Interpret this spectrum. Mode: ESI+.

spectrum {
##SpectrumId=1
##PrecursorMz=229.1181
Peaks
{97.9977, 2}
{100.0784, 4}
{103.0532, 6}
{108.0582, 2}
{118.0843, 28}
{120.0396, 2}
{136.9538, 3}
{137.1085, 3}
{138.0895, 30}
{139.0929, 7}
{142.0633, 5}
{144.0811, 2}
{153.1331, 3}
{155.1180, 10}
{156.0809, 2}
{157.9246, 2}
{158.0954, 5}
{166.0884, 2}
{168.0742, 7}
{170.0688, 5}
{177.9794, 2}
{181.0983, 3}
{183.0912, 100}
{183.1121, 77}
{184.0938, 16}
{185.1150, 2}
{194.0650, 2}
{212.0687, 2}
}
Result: Composition C10H17N2O4+; not identified further. This scan alone may not settle the call. Some main peaks are unassigned, so the spectrum may be mixed. Observed at 4.4 min.

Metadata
Sample origin: Cutibacterium acnes
Acquired on: maXis
Sample: treatment: monoculture; material: culture supernatant; medium: BHI broth, anaerobic; extract: methanol-water (4:1); time: day 6; strain: KPA171202
Project: C.acnes and S.aureus BHI coculture
